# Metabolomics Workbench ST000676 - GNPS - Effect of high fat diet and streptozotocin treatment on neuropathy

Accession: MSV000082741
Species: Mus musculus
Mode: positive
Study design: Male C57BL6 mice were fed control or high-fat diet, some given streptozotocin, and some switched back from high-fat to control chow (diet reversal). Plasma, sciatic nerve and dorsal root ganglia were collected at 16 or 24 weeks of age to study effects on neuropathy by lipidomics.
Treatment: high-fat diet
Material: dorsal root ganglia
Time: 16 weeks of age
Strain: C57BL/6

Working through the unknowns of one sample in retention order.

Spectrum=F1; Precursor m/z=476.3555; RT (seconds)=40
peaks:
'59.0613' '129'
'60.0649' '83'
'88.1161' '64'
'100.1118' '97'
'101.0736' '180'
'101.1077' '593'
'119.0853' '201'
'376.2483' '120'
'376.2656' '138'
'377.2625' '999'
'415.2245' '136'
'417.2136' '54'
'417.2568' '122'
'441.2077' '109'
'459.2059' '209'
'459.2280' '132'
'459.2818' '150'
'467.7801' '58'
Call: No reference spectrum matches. No confident formula. By mass alone: 119.0853 C9H11+, 101.1077 C5H13N2+, 100.1118 C6H14N+, 59.0613 C2H7N2+.

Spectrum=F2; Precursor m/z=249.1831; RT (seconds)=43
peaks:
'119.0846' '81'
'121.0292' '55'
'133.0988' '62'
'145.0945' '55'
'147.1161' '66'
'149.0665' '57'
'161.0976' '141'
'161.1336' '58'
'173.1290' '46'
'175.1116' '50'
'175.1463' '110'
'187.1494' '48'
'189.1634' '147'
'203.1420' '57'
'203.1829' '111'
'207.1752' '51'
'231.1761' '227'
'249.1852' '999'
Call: Ion formula probably C16H25O2+. A better scan would help confirm this.

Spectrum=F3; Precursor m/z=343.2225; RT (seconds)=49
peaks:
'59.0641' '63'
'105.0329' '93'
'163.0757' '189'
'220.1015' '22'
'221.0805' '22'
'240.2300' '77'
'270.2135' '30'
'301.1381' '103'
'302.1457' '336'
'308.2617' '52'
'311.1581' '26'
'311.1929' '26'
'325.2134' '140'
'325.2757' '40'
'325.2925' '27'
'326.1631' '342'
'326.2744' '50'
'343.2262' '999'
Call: Composition C20H32NaO3+; not identified further. A better scan would help confirm this.

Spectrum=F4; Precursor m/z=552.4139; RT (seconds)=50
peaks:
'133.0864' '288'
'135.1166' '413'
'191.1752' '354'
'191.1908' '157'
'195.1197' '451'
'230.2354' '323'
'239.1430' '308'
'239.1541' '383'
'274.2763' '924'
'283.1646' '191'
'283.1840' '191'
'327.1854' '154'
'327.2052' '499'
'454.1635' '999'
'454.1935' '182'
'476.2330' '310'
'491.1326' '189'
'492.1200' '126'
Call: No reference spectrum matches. No confident formula. By mass alone: 135.1166 C10H15+, 133.0864 C6H13O3+. Often a marker: 133.0864 (polyethylene glycol unit); isomers are possible.

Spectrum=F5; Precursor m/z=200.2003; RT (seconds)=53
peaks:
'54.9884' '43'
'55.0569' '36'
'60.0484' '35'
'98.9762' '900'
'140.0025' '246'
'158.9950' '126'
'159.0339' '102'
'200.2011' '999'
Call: Ion formula probably C12H26NO+. This spectrum alone may not be enough to confirm it. Much of the strong signal is not assigned to this ion.

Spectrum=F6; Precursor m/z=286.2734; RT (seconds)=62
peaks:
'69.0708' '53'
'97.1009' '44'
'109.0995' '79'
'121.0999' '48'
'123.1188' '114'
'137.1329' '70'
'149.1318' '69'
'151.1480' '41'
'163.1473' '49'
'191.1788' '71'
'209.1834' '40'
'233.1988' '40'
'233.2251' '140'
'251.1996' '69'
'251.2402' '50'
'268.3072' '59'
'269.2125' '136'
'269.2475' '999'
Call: Ion formula probably C17H36NO2+. This ion alone may not settle the call. Estimated probability 0.87.
Peak formulas, by exact mass: 69.0708: C5H9+ | 97.1009: C7H13+ | 137.1329: C10H17+ | 149.1318: C11H17+ | 151.1480: C11H19+ | 191.1788: C14H23+ (loss of C3H13NO2) | 269.2475: C17H33O2+ (loss of NH3)

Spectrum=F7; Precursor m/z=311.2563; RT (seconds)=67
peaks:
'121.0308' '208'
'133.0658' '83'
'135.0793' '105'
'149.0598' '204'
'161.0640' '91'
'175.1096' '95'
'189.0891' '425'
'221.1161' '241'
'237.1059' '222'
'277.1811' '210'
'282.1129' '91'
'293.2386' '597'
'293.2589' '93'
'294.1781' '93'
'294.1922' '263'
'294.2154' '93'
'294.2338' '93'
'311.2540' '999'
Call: Ion formula probably C19H35O3+. A better scan would help confirm this.

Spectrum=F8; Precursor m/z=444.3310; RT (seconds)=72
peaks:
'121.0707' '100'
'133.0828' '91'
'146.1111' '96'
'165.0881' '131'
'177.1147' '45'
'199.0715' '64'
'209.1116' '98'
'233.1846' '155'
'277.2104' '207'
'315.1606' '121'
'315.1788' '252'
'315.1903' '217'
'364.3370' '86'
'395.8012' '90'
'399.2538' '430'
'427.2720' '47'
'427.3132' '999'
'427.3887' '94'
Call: Composition C24H46NO6+; not identified further. A better scan would help confirm this.

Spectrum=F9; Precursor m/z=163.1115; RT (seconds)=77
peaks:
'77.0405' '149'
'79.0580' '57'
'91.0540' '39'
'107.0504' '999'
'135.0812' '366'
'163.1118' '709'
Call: Composition C11H15O+; not identified further. A better scan would help confirm this.

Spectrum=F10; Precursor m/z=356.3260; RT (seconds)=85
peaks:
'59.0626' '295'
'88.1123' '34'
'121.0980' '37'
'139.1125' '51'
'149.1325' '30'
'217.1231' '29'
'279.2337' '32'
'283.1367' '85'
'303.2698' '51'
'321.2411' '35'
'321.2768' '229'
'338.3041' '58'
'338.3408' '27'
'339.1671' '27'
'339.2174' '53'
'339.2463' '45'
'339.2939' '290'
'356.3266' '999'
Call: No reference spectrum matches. No confident formula. By mass alone: 149.1325 C11H17+, 139.1125 C9H15O+, 88.1123 C5H14N+.

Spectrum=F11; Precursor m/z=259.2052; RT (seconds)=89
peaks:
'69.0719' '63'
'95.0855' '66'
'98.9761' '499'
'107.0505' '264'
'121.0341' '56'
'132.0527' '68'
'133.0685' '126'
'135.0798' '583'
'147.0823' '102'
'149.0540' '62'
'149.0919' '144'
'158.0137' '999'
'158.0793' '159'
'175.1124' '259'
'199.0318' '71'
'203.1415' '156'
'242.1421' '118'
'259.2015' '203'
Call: Ion formula probably C18H27O+. A better scan would help confirm this.

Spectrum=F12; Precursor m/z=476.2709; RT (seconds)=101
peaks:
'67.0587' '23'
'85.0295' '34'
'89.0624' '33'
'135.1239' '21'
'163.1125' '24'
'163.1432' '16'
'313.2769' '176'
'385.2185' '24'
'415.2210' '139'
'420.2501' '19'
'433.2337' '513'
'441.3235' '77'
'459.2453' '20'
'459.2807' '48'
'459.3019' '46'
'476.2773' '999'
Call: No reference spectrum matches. Candidate ion formulas, none certain: C29H38N3OS+, score 0.15.

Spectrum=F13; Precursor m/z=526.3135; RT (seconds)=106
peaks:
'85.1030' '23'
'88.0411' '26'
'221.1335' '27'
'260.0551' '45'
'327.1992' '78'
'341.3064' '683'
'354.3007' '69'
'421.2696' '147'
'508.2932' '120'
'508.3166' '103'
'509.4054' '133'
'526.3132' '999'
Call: Tentatively the lipid LPS 18:0 (C24H48NO9P, [M+H]+). Estimated probability 0.61.
Peak formulas, by exact mass: 221.1335: C17H17+ | 341.3064: C21H41O3+ | 354.3007: C21H40NO3+ | 421.2696: C21H42O6P+ | 526.3132: C24H49NO9P+ precursor

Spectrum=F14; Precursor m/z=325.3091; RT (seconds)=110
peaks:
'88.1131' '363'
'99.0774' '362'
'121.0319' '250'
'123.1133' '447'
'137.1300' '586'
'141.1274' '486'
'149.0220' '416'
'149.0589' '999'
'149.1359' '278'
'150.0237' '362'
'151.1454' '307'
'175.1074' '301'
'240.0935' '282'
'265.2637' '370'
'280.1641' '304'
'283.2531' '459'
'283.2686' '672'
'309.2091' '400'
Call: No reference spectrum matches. No confident formula. By mass alone: 88.1131 C5H14N+.

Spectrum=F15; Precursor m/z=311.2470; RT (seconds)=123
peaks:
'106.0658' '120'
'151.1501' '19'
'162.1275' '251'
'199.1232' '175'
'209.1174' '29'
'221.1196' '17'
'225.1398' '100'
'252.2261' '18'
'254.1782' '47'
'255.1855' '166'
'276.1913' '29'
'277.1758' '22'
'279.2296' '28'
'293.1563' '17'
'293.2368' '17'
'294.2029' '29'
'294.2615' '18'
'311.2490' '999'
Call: [M+H]+ of C21H30N2; best candidate, uncertain: N-butan-2-yl-4-[[4-(butan-2-ylamino)phenyl]methyl]aniline, CCC(C)Nc1ccc(Cc2ccc(NC(C)CC)cc2)cc1. Likely class: Benzene and substituted derivatives. Estimated probability 0.65.
Possible structures for C21H30N2 [M+H]+ (probability): N-butan-2-yl-4-[[4-(butan-2-ylamino)phenyl]methyl]aniline, CCC(C)Nc1ccc(Cc2ccc(NC(C)CC)cc2)cc1, p=65% | 4-[(4-amino-3-butan-2-ylphenyl)methyl]-2-butan-2-ylaniline, CCC(C)c1cc(Cc2ccc(N)c(C(C)CC)c2)ccc1N, p=4% | none of these, p=31%
Peak formulas, by exact mass: 106.0658: C7H8N+ | 162.1275: C11H16N+ | 199.1232: C13H15N2+ | 225.1398: C15H17N2+ (loss of C6H14) | 254.1782: C17H22N2+• | 255.1855: C17H23N2+ (loss of C4H8) | 311.2490: C21H31N2+ precursor

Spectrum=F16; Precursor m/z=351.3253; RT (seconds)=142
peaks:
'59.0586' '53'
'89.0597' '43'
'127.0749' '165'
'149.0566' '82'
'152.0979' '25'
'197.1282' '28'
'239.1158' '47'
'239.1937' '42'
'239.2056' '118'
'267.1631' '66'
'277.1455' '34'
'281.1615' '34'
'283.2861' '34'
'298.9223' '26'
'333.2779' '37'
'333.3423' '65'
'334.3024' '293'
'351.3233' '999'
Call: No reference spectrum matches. No confident formula. By mass alone: 89.0597 C4H9O2+.

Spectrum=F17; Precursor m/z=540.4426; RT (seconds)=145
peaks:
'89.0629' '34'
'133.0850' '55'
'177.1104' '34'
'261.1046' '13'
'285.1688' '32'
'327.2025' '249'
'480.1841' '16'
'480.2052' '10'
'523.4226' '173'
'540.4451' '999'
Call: Ion C28H62NO8+, likely [M+NH4]+ of C28H58O8; structure open. Estimated probability 0.85.
Possible structures for C28H58O8 [M+NH4]+ (probability): CCCCCCCCCCCCCCOCCOCCOCCOCCOCCOCCOCCO, p=26% | CCCCCCCCCCCCC(C)OCCOCCOCCOCCOCCOCCOCCO (in silico), p=6% | none of these, p=68%
Peak formulas, by exact mass: 285.1688: C15H25O5+ | 327.2025: C14H31O8+ | 523.4226: C28H59O8+ (loss of NH3) | 540.4451: C28H62NO8+ precursor

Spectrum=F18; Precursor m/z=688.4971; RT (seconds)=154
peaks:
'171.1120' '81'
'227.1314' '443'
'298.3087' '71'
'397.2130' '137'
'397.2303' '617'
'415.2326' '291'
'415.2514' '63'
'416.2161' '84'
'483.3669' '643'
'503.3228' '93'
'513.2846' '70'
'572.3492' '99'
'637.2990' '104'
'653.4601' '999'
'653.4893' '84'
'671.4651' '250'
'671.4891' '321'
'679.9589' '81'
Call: Composition C37H70NO10+; not identified further. Likely class: Glycerolipids. A better scan would help confirm this. Estimated probability 0.93.
Peak formulas, by exact mass: 227.1314: C15H17NO+• | 415.2326: C21H35O8+ | 483.3669: C28H51O6+ | 503.3228: C26H47O9+ | 653.4601: C37H65O9+ (loss of H2O + NH3)

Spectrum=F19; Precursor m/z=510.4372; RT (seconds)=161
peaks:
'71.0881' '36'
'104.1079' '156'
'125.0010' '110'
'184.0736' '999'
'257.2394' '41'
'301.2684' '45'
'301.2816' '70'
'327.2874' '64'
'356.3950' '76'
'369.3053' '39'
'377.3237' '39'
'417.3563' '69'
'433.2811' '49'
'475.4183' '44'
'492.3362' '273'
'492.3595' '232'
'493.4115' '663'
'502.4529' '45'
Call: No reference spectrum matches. No confident formula. Mass differences fit NH3 to 493.4115. By mass alone: 104.1079 C5H14NO+. Often a marker: 104.1079 (choline); isomers are possible.

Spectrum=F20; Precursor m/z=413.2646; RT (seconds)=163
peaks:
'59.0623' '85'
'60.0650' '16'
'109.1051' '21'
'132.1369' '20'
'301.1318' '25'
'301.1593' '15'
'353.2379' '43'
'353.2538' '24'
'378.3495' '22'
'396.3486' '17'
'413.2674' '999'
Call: Composition C24H38NaO4+; not identified further. A better scan would help confirm this.

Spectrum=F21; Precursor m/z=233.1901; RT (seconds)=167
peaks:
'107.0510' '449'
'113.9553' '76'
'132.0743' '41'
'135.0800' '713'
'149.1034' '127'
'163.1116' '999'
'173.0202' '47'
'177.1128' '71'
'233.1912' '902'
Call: Composition C16H25O+; not identified further. A better scan would help confirm this. Estimated probability 0.98.
Peak formulas, by exact mass: 135.0800: C9H11O+ (loss of C7H14) | 163.1116: C11H15O+ (loss of C5H10) | 233.1912: C16H25O+ precursor

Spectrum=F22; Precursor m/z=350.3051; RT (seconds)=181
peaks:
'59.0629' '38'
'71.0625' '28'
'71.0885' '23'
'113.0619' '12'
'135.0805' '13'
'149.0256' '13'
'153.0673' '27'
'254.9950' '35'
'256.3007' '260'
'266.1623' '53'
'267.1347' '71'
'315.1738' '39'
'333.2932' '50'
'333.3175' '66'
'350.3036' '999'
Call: Composition C22H40NO2+; not identified further.

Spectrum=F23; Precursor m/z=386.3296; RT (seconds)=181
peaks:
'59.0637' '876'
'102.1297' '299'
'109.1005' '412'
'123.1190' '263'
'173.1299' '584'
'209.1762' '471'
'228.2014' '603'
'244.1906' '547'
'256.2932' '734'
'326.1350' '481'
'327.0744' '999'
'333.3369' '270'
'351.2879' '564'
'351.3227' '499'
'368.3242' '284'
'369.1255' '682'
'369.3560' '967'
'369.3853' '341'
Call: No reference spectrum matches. No confident formula. By mass alone: 109.1005 C8H13+.

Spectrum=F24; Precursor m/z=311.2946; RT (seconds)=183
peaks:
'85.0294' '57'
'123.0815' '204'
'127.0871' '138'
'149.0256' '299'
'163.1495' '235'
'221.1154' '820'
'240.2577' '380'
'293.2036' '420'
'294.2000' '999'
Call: Ion formula probably C20H39O2+.

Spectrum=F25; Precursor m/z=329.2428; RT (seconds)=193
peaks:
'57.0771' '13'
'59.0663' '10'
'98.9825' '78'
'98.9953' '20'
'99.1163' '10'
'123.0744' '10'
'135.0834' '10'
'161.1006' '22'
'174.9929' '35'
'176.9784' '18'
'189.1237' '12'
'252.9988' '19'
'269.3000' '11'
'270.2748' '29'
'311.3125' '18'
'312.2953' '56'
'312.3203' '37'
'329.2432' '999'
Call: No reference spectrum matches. No confident formula. By mass alone: 99.1163 C7H15+.
